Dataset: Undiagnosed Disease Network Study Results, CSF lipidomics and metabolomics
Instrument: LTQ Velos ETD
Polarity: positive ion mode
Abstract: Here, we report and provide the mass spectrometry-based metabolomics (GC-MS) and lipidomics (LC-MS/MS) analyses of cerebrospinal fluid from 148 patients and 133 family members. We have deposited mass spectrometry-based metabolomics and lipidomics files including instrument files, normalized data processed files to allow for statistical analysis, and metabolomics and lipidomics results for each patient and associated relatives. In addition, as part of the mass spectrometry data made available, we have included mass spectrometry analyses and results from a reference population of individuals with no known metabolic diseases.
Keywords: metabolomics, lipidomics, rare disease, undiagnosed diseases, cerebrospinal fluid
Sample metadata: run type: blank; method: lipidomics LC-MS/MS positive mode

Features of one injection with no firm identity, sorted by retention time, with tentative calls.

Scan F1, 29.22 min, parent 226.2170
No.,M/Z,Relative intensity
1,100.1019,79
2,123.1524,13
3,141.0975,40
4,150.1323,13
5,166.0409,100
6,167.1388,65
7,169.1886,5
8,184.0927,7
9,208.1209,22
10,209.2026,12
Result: Best ion formula, uncertain: C14H28NO+. A better scan would help confirm this. Much of the strong signal is not assigned to this ion.

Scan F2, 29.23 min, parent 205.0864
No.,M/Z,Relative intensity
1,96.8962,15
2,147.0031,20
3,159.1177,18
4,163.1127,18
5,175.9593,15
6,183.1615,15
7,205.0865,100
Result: Best ion formula, uncertain: C12H13O3+. A better scan would help confirm this.

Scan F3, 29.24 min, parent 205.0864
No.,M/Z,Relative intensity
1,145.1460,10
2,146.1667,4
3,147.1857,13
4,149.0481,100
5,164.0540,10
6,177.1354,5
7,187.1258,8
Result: Likely siloxane background ion. A better scan would help confirm this. (p = 0.93)

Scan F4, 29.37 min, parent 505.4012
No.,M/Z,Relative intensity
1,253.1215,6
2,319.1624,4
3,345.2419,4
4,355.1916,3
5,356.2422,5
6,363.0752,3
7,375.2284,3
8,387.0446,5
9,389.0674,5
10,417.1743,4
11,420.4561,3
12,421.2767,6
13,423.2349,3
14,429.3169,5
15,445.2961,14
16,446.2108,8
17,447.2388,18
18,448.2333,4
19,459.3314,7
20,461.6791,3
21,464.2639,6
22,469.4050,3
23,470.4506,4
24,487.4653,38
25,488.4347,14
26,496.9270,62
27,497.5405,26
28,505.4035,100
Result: Best ion formula, uncertain: C30H53N2O4+. A better scan would help confirm this. Much of the strong signal is not assigned to this ion.

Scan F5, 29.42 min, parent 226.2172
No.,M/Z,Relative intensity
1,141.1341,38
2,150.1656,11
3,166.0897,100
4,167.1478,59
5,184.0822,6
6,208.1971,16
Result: Best ion formula, uncertain: C14H28NO+. A better scan would help confirm this. Much of the strong signal is not assigned to this ion.

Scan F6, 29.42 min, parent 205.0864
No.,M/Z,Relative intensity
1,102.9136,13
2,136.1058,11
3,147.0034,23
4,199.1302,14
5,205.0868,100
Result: Best ion formula, uncertain: C12H13O3+. A better scan would help confirm this.

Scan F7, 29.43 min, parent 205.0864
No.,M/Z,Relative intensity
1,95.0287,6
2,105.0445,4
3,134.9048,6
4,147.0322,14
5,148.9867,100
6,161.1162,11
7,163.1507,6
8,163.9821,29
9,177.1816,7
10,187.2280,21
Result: Best ion formula, uncertain: C12H13O3+. A better scan would help confirm this. Much of the strong signal is not assigned to this ion.

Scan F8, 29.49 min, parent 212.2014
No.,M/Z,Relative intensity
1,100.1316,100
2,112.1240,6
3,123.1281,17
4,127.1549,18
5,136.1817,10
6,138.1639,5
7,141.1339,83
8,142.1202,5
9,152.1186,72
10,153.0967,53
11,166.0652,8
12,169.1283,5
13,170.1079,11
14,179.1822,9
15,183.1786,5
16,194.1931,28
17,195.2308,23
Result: Best ion formula, uncertain: C13H26NO+. Much of the strong signal is not assigned to this ion.

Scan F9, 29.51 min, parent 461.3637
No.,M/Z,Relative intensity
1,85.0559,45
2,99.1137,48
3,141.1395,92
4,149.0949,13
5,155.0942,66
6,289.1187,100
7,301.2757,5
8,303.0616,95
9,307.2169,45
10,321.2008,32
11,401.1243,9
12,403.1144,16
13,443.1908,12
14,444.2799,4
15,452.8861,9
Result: Best ion formula, uncertain: C29H49O4+. A better scan would help confirm this. Much of the strong signal is not assigned to this ion.

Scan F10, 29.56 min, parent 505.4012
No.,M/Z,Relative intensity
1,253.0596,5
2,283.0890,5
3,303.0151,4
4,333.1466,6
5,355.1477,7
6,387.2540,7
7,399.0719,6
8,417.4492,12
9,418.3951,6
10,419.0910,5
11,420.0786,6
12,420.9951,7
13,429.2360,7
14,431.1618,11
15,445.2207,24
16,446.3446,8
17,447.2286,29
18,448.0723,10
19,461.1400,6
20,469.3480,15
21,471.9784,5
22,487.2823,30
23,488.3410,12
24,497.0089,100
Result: Best ion formula, uncertain: C30H53N2O4+. A better scan would help confirm this. Much of the strong signal is not assigned to this ion.

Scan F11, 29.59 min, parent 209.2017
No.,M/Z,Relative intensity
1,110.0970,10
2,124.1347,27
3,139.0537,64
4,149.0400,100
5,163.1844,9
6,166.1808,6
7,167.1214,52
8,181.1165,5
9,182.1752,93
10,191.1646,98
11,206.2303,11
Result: Ion formula C13H25N2+; adduct and structure open. A better scan would help confirm this.

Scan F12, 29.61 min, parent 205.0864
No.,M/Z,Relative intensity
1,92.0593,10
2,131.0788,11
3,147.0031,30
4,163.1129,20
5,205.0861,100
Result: Best ion formula, uncertain: C12H13O3+. A better scan would help confirm this.

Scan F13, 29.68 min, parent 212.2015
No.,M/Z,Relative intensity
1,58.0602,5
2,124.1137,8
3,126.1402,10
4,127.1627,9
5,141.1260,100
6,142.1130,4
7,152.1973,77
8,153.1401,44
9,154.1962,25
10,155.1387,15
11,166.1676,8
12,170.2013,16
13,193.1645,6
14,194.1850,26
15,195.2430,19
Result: Best ion formula, uncertain: C13H26NO+. A better scan would help confirm this.

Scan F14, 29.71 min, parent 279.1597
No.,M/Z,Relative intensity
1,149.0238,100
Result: Ion C16H23O4+, likely [M+H]+ of C16H22O4; structure open. Class: Benzene and substituted derivatives. (p = 0.76).
Peaks: 149.0238 = C8H5O3+ loss of C8H18O
Candidates for C16H22O4 [M+H]+, with the chance of each: 0.26 Dibutyl phthalate, CCCCOC(=O)c1ccccc1C(=O)OCCCC; 0.05 Diisobutyl phthalate, CC(C)COC(=O)c1ccccc1C(=O)OCC(C)C; 0.05 Octyl hydrogen phthalate, CCCCCCCCOC(=O)c1ccccc1C(=O)O; 0.64 none of these

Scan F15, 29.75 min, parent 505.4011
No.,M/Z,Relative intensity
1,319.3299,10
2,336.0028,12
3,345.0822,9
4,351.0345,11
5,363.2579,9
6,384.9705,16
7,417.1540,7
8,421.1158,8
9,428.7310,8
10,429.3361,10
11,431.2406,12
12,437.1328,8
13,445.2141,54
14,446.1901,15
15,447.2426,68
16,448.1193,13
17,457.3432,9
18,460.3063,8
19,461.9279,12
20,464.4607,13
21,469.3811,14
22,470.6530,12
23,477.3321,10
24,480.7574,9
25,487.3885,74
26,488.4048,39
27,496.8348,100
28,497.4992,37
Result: Best ion formula, uncertain: C30H53N2O4+. A better scan would help confirm this.

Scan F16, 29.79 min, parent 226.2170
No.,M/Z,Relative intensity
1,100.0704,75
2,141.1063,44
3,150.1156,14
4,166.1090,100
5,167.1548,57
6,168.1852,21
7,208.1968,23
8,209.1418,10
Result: Best ion formula, uncertain: C14H28NO+. A better scan would help confirm this. Much of the strong signal is not assigned to this ion.

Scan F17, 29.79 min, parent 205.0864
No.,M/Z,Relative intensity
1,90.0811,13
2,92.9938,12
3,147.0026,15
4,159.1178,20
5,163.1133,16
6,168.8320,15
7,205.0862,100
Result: Best ion formula, uncertain: C12H13O3+. A better scan would help confirm this.

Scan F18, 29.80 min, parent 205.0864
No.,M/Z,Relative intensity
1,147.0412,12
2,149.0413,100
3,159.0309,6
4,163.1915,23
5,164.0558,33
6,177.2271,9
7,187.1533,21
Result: Ion formula C12H13O3+; adduct and structure open. A better scan would help confirm this. Much of the strong signal is not assigned to this ion.

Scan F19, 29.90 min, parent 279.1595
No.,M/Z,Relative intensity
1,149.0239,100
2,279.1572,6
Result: Ion C16H23O4+, likely [M+H]+ of C16H22O4; structure open. Class: Benzene and substituted derivatives. A better scan would help confirm this. (p = 0.82).
Peaks: 149.0239 = C8H5O3+ loss of C8H18O; 279.1572 = C16H23O4+ precursor
Candidates for C16H22O4 [M+H]+, with the chance of each: 0.31 Dibutyl phthalate, CCCCOC(=O)c1ccccc1C(=O)OCCCC; 0.06 Diisobutyl phthalate, CC(C)COC(=O)c1ccccc1C(=O)OCC(C)C; 0.04 Octyl hydrogen phthalate, CCCCCCCCOC(=O)c1ccccc1C(=O)O; 0.59 none of these
